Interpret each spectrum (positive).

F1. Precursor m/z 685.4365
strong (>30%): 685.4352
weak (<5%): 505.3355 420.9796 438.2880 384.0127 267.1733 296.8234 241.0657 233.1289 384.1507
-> Composition C42H63NaO4P+; not identified further. Another ion of the same compound would help confirm this. tR 6.3 min.

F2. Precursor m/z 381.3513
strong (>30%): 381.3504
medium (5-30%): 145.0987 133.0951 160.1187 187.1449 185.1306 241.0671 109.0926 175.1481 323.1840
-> Ion formula probably C28H45+. A better scan would help confirm this. tR 5.8 min.

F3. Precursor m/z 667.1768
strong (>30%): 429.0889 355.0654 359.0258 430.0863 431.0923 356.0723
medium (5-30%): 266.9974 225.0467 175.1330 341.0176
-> Reads as siloxane background ion. A better scan would help confirm this. tR 6.1 min.

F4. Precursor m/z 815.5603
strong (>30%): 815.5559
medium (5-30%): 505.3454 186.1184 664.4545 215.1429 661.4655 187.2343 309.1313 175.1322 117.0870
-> Ion formula probably C46H81NaO8P+. Another ion of the same compound would help confirm this. tR 6.4 min.

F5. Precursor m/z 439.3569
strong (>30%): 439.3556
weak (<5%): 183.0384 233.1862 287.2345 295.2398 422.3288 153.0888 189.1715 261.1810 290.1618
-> Composition C30H47O2+; not identified further. A better scan would help confirm this. tR 5.9 min.

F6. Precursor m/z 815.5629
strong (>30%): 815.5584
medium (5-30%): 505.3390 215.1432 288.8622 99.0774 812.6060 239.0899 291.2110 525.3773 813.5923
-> Ion formula probably C46H81NaO8P+. Another ion of the same compound would help confirm this. tR 6.3 min.

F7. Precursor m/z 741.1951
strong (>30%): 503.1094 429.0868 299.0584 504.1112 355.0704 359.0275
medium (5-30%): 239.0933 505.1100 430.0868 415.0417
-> Reads as siloxane background ion. tR 6.4 min.

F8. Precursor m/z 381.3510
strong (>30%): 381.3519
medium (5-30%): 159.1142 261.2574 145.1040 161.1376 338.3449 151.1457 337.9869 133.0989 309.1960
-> Ion formula probably C28H45+. A better scan would help confirm this. tR 5.8 min.

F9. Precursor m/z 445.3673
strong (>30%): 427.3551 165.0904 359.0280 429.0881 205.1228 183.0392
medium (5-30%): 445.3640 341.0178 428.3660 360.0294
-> Ion formula probably C29H49O3+. tR 5.7 min.

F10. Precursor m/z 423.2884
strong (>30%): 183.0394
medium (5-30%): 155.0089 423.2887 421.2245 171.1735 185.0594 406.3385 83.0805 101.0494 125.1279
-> Tentative formulas, best first: C21H44O6P+ (56% of fragment height). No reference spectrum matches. tR 5.5 min.

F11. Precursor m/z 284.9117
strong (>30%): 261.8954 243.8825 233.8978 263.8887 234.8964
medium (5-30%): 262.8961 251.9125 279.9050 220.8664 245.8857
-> Reads as inorganic or metal-containing ion. A better scan would help confirm this. tR 6.8 min.

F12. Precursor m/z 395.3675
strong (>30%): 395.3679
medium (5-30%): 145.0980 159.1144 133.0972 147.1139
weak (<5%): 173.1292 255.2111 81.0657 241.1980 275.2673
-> Composition C29H47+; not identified further. A better scan would help confirm this. tR 6.0 min.

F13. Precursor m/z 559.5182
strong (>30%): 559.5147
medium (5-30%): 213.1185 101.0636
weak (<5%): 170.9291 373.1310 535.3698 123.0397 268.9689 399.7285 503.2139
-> Composition C34H68N2NaO2+; not identified further. Another ion of the same compound would help confirm this. tR 6.0 min.

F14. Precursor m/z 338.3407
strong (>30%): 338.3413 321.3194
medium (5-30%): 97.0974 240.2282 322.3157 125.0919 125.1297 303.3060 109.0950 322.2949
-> Ion formula probably C22H44NO+. tR 5.9 min.

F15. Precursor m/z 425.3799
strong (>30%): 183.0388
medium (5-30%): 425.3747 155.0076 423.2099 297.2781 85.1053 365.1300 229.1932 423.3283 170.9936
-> Ion formula probably C30H49O+. A better scan would help confirm this. Much of the strong signal is not assigned to this ion. tR 5.6 min.

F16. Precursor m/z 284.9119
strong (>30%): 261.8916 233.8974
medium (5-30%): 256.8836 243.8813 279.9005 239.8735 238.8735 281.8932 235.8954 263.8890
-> Reads as inorganic or metal-containing ion. A better scan would help confirm this. tR 6.4 min.

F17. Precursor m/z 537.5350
strong (>30%): 537.5346 [precursor] 282.2770 [C18H36NO+] 299.3038 [C18H39N2O+]
medium (5-30%): 281.2945 [C18H37N2+] 283.2779 489.8060 300.3076
weak (<5%): 301.3093 381.8022 336.7986
-> Tentatively N-[2-(hexadecanoylamino)ethyl]hexadecanamide, CCCCCCCCCCCCCCCC(=O)NCCNC(=O)CCCCCCCCCCCCCCC or a related isomer (C34H68N2O2, [M+H]+). Class: Fatty Acyls. tR 5.9 min.
Chance of each structure for C34H68N2O2 [M+H]+: N-[2-(hexadecanoylamino)ethyl]hexadecanamide, CCCCCCCCCCCCCCCC(=O)NCCNC(=O)CCCCCCCCCCCCCCC (64%) | none of these (36%)

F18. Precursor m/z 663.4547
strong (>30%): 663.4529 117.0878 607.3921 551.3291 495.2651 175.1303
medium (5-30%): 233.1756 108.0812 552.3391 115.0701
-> Composition C42H64O4P+; not identified further. A better scan would help confirm this. tR 6.3 min.

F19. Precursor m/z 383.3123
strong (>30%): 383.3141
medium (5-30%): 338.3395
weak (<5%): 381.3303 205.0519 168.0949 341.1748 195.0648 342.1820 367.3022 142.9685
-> Ion formula probably C21H44NaO4+. Another ion of the same compound would help confirm this. tR 5.5 min.

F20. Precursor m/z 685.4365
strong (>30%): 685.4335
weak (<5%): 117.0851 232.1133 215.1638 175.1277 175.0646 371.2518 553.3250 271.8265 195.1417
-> Composition C42H63NaO4P+; not identified further. Another ion of the same compound would help confirm this. tR 6.4 min.

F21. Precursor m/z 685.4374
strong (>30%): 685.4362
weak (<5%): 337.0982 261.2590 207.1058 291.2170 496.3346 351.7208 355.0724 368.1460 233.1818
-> Composition C42H63NaO4P+; not identified further. Another ion of the same compound would help confirm this. tR 6.3 min.

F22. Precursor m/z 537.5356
strong (>30%): 282.2773 [C18H36NO+] 537.5358 [precursor] 299.3040 [C18H39N2O+] 281.2936 [C18H37N2+]
medium (5-30%): 283.2847 300.3087
weak (<5%): 254.2502 310.3111 489.8076
-> Tentatively N-[2-(hexadecanoylamino)ethyl]hexadecanamide, CCCCCCCCCCCCCCCC(=O)NCCNC(=O)CCCCCCCCCCCCCCC or a related isomer (C34H68N2O2, [M+H]+). Class: Fatty Acyls. tR 6.0 min.
Chance of each structure for C34H68N2O2 [M+H]+: N-[2-(hexadecanoylamino)ethyl]hexadecanamide, CCCCCCCCCCCCCCCC(=O)NCCNC(=O)CCCCCCCCCCCCCCC (66%) | none of these (34%)

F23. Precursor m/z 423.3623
strong (>30%): 423.3622 [precursor] 327.2675 [C23H35O+]
medium (5-30%): 328.2694 219.1723 [C15H23O+] 339.2663 [C24H35O+] 217.1952 [C16H25+] 205.1984 183.0390 205.1551 203.1760
-> Likely formula C30H46O ([M+H]+, ion C30H47O+). tR 6.0 min.

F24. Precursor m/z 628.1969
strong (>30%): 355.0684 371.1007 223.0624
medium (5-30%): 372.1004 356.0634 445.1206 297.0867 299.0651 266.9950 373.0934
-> Reads as siloxane background ion. tR 5.7 min.

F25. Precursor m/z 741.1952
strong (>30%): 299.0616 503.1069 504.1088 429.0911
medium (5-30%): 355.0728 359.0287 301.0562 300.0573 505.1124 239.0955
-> Reads as siloxane background ion. tR 6.4 min.

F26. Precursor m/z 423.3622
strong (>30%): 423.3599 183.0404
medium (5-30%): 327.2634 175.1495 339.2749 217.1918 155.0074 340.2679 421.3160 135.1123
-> Composition C30H47O+; not identified further. A better scan would help confirm this. tR 6.0 min.

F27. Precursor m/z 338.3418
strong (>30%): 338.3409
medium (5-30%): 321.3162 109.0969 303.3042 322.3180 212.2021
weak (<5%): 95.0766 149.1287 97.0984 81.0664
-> Probably FA 22:1 amide, C22H43NO, as [M+H]+. tR 5.9 min.

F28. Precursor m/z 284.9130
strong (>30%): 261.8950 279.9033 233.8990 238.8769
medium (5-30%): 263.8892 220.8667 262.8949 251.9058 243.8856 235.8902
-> Reads as inorganic or metal-containing ion. A better scan would help confirm this. tR 6.7 min.

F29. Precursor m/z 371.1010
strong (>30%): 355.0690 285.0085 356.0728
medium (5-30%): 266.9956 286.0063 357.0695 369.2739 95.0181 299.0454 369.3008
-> Reads as siloxane background ion. tR 5.7 min.

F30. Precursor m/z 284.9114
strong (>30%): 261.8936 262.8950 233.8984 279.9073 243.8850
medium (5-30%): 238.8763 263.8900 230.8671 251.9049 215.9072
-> Reads as inorganic or metal-containing ion. tR 6.5 min.

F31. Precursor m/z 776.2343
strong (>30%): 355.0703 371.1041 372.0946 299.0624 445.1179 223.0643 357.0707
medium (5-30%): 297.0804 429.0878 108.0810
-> Reads as siloxane background ion. A better scan would help confirm this. tR 6.4 min.

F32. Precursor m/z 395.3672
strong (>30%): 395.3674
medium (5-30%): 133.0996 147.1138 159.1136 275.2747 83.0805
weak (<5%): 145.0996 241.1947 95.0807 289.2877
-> Ion formula probably C29H47+. tR 6.0 min.

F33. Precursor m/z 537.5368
strong (>30%): 537.5340 [precursor] 282.2787 [C18H36NO+] 299.3040 [C18H39N2O+]
medium (5-30%): 283.2822 281.2911 [C18H37N2+] 489.8029 300.3076 318.7986 471.7877 471.8174
-> Tentatively N-[2-(hexadecanoylamino)ethyl]hexadecanamide, CCCCCCCCCCCCCCCC(=O)NCCNC(=O)CCCCCCCCCCCCCCC or a related isomer (C34H68N2O2, [M+H]+). Class: Fatty Acyls. A better scan would help confirm this. tR 5.9 min.
Chance of each structure for C34H68N2O2 [M+H]+: N-[2-(hexadecanoylamino)ethyl]hexadecanamide, CCCCCCCCCCCCCCCC(=O)NCCNC(=O)CCCCCCCCCCCCCCC (63%) | none of these (37%)

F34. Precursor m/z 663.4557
strong (>30%): 663.4543 [precursor] 551.3302 [C34H48O4P+] 607.3922 [C38H56O4P+] 495.2658 [C30H40O4P+]
medium (5-30%): 608.3911 552.3325 166.1221 117.0873 175.1285 496.2746
-> [M+H]+ of C42H63O4P; best candidate, uncertain: Tris(2,4-di-tert-butylphenyl)phosphate, CC(C)(C)c1ccc(OP(=O)(Oc2ccc(C(C)(C)C)cc2C(C)(C)C)Oc2ccc(C(C)(C)C)cc2C(C)(C)C)c(C(C)(C)C)c1. tR 6.3 min.
Chance of each structure for C42H63O4P [M+H]+: Tris(2,4-di-tert-butylphenyl)phosphate, CC(C)(C)c1ccc(OP(=O)(Oc2ccc(C(C)(C)C)cc2C(C)(C)C)Oc2ccc(C(C)(C)C)cc2C(C)(C)C)c(C(C)(C)C)c1 (53%) | tris(2,6-ditert-butylphenyl) phosphate, CC(C)(C)c1cccc(C(C)(C)C)c1OP(=O)(Oc1c(C(C)(C)C)cccc1C(C)(C)C)Oc1c(C(C)(C)C)cccc1C(C)(C)C (6%) | none of these (41%)

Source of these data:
Source: Homo sapiens
Acquired on: maXis
Study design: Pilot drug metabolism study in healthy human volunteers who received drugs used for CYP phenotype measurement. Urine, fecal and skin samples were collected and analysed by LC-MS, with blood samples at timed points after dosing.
Sample metadata: clinical group: healthy; material: feces
Study: DrugMetabolism
